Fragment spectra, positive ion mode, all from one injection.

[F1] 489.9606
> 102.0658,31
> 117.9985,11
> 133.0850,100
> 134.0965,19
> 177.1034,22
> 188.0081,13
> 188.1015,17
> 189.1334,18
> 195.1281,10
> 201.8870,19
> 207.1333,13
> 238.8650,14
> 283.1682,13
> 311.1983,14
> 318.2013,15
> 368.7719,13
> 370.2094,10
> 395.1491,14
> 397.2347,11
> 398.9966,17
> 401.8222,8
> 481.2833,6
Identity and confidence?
Fragments with one fitting formula: 134.0965 C9H12N+. Formula: undetermined. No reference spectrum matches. tR 240 s.

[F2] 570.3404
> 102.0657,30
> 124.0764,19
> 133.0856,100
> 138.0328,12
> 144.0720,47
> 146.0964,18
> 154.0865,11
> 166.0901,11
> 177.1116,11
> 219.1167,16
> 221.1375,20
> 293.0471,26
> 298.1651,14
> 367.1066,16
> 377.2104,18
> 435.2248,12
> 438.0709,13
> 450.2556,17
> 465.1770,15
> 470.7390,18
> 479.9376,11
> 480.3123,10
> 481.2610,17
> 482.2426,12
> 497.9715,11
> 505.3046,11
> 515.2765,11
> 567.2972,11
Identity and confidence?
Fragments with one fitting formula: 146.0964 C10H12N+, 124.0764 C7H10NO+. Formula: undetermined. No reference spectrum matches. tR 247 s.

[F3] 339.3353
> 95.0810,9
> 97.1096,5
> 103.1256,9
> 107.0834,9
> 109.0982,7
> 111.1165,11 [C8H15+]
> 112.0766,7 [C6H10NO+]
> 123.1143,5
> 129.8926,6
> 135.1118,19
> 149.1253,10
> 171.1229,7
> 189.0585,5
> 203.0502,5
> 204.8872,4
> 205.0012,6
> 219.2042,7
> 247.1203,8
> 249.8649,6
> 254.2492,7 [C16H32NO+ (C5H11N lost)]
> 259.1294,5
> 262.0740,5
> 266.2516,5
> 280.0493,6
> 294.3140,5 [C20H40N+ (CH3NO lost)]
> 322.3078,63 [C21H40NO+ (NH3 lost)]
> 323.3051,14 [C20H39N2O+ (CH4 lost)]
> 339.3336,100 [C21H43N2O+ precursor]
Which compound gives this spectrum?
Ion C21H43N2O+, likely [M+H]+ of C21H42N2O; structure open. tR 342 s.

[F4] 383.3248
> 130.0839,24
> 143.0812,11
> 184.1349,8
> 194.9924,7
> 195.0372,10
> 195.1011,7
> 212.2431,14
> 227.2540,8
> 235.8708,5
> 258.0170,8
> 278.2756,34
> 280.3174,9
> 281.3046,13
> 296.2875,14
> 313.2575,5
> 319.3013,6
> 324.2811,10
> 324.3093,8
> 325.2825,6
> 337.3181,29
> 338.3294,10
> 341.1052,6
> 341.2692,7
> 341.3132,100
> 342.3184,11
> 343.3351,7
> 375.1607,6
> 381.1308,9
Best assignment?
Losses from the precursor: C2H2O to 341.3132, CH2O2 to 337.3181. Formula: undetermined. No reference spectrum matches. tR 351 s.

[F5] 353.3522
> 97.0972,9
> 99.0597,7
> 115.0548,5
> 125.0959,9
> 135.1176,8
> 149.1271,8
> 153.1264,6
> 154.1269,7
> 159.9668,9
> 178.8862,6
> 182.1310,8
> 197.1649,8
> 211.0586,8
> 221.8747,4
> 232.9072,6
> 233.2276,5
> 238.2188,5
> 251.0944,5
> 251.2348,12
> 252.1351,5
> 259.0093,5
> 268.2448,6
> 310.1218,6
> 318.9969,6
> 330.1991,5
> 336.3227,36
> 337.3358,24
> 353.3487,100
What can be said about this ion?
Fragments with one fitting formula: 149.1271 C6H17N2O2+, 135.1176 C10H15+, 115.0548 C9H7+. Formula: undetermined. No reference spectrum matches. tR 358 s.

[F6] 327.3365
> 147.1171,23 [C11H15+ (C9H28N2O lost)]
> 164.0727,8
> 167.9913,14
> 176.0724,8
> 186.8275,10
> 188.9200,11
> 261.0355,9
> 310.2505,8
> 310.3105,100 [C20H40NO+ (NH3 lost)]
> 311.2722,9
> 311.3147,22
> 327.3342,25 [C20H43N2O+ precursor]
Best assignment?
Ion C20H43N2O+, likely [M+H]+ of C20H42N2O; structure open. tR 360 s.
Candidates for C20H42N2O [M+H]+, with the chance of each: N-(2-aminoethyl)octadecanamide, CCCCCCCCCCCCCCCCCC(=O)NCCN, p=0.26; N-(12-aminododecyl)octanamide, CCCCCCCC(=O)NCCCCCCCCCCCCN, p=0.07; 4-amino-N-hexadecylbutanamide, CCCCCCCCCCCCCCCCNC(=O)CCCN, p=0.06; palmitoylputrescine, CCCCCCCCCCCCCCCC(=O)NCCCCN, p=0.05; none of these, p=0.56

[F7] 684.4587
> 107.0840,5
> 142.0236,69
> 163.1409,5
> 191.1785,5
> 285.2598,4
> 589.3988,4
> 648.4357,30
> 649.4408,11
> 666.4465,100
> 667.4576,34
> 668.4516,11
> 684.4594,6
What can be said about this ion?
Losses from the precursor: H2O to 666.4465, 2 H2O to 648.4357. Formula: undetermined. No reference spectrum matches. tR 414 s.

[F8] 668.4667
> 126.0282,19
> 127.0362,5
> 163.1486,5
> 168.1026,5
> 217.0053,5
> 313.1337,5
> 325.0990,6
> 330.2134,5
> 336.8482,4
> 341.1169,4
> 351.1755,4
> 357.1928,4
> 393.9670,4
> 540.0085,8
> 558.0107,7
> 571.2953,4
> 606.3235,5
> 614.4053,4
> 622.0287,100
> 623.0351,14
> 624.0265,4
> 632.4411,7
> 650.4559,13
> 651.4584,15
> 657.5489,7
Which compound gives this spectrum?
Losses from the precursor: H2O to 650.4559. Fragments with one fitting formula: 163.1486 C12H19+. Formula: undetermined. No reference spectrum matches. tR 417 s.

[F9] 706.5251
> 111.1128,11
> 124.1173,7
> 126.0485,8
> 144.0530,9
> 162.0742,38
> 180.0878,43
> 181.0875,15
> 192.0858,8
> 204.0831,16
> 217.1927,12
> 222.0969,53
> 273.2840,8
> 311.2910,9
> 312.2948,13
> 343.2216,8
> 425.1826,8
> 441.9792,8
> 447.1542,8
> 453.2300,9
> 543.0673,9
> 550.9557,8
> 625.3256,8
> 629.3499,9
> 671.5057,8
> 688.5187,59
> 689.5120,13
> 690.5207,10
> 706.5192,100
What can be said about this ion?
Ion C41H72NO8+, likely [M+H]+ of C41H71NO8; structure open. tR 430 s.

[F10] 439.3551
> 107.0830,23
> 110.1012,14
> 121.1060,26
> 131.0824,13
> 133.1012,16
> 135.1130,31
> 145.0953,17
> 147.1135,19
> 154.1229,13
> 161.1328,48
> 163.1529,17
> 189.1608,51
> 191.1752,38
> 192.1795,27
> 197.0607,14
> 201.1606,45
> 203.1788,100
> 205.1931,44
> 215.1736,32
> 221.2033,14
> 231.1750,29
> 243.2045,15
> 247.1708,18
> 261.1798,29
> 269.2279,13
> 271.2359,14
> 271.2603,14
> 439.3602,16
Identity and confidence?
The ion is C30H47O2+. Much of the strong signal is not assigned to this ion. tR 434 s.

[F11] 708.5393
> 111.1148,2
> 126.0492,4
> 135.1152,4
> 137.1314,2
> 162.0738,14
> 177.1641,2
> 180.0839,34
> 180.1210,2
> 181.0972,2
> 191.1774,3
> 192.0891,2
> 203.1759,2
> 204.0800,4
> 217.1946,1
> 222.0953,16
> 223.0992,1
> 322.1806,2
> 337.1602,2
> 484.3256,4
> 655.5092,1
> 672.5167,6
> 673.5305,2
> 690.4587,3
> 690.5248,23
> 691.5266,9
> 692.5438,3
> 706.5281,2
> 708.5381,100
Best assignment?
The ion is C41H74NO8+. tR 450 s.

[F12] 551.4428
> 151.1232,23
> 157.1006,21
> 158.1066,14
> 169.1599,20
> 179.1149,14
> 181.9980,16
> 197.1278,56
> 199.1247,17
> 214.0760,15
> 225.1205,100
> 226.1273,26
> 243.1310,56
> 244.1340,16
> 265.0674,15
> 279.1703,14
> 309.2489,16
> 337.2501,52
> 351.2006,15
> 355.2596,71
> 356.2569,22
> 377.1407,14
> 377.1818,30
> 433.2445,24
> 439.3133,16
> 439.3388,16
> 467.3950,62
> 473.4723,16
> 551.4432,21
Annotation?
Fragments with one fitting formula: 169.1599 C11H21O+, 151.1232 C9H15N2+. Formula: undetermined. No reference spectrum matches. tR 514 s.

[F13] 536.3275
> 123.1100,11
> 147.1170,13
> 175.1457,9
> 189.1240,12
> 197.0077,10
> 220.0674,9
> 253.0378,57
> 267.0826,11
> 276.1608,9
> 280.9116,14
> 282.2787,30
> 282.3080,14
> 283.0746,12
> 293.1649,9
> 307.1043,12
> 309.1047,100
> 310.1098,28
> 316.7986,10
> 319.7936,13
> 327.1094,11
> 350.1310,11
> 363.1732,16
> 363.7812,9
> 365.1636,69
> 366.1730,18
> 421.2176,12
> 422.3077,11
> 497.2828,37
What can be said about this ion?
Fragments with one fitting formula: 147.1170 C11H15+. Ranked ion formulas (unconfirmed): C35H42N3O2+ 0.11. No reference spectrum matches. tR 535 s.

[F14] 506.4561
> 114.1207,6
> 123.1155,10 [C9H15+]
> 131.0322,4
> 138.1304,4
> 139.1143,6
> 167.0809,4
> 200.0505,5
> 224.2378,100 [C15H30N+]
> 225.2342,14
> 245.1185,4
> 251.0427,9
> 252.0462,7
> 252.2626,4
> 253.0387,5
> 270.2450,43
> 271.2471,8
> 274.2070,4
> 282.1704,5
> 327.0103,6
> 393.0853,5
> 450.3028,5
> 457.2801,6
> 503.2991,7
> 504.3069,8
Identity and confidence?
Tentative composition C32H60NO3+. tR 545 s.

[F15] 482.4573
> 99.1122,8
> 144.1816,5
> 163.1098,7
> 198.2188,22
> 213.2428,8
> 226.2526,100 [C15H32N+]
> 227.2593,12
> 228.2505,5
> 237.1402,5
> 243.0482,7
> 244.2306,5
> 247.1230,5
> 284.1675,6
> 310.2058,4
> 314.1159,4
> 367.8016,4
> 399.3104,6
> 403.7888,7
> 428.2082,4
> 437.3717,5
> 479.2451,5
What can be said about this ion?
Ion C30H60NO3+, likely [M+H]+ of C30H59NO3; structure open. A better scan would help confirm this. tR 565 s.
Candidates for C30H59NO3 [M+H]+, with the chance of each: CCCCCCCCCCCCCCCC(=O)NC(CCCCCCCCCCCC)C(=O)O (in silico), p=0.13; none of these, p=0.87

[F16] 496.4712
> 95.0908,6
> 121.0079,4
> 123.0764,7
> 123.1149,4
> 137.1300,5
> 182.0029,6
> 187.9118,5
> 212.2359,100 [C14H30N+]
> 213.2367,11
> 226.2496,56
> 227.2538,13
> 258.2384,20
> 272.2520,18
> 273.2611,5
> 274.7994,4
> 310.8045,4
> 318.7948,8
> 325.8056,6
> 345.1139,6
> 365.7746,6
> 451.1781,5
> 494.4359,4
> 494.4820,4
What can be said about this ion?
Tentative composition C31H62NO3+. tR 580 s.

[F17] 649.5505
> 115.0836,100
> 115.1160,6
> 116.0863,10
> 128.0673,8
> 135.1143,10
> 141.0600,15
> 147.1147,7
> 149.1167,10 [C7H17O3+]
> 157.0956,6
> 169.1572,7 [C11H21O+]
> 169.9931,8
> 177.1168,10
> 199.1187,6
> 201.1664,8
> 205.1418,7 [C10H21O4+]
> 219.2057,6 [C11H27N2O2+]
> 235.1620,7
> 237.2189,13
> 238.2482,6
> 284.2784,7
> 309.2815,13
> 311.1523,6
> 333.2871,51
> 351.3010,99 [C21H39N2O2+]
> 352.2956,8
> 369.3101,7 [C21H41N2O3+]
> 551.3231,8
> 647.4620,9
Identity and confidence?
Tentative composition C39H73N2O5+. tR 581 s.

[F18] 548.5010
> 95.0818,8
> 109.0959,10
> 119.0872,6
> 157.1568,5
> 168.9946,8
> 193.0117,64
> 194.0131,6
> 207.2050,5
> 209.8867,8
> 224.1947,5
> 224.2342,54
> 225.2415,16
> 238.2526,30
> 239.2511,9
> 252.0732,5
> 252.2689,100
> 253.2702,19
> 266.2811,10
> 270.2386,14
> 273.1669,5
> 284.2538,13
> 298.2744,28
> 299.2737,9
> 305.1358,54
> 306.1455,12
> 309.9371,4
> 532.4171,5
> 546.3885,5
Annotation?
Tentatively the lipid Cer 35:3;O2 (C35H65NO3, [M+H]+). Much of the strong signal is not assigned to this ion. tR 592 s.

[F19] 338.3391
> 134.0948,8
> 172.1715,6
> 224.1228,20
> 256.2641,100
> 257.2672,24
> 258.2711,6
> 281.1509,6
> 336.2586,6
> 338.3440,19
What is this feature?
Ranked ion formulas (unconfirmed): C22H44NO+ 0.17. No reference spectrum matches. tR 594 s.

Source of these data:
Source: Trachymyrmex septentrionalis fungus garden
MS platform: maXis
This injection: extract: dichloromethane-methanol 2:1; method: reverse phase C18, ESI positive, maXis Q-TOF; latitude and longitude as deposited: 34.92 N, 79.35 W; material: fungus garden
Title: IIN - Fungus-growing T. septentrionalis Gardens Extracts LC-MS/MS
Keywords: Trachymyrmex septentrionalis, Fungus-growing ants
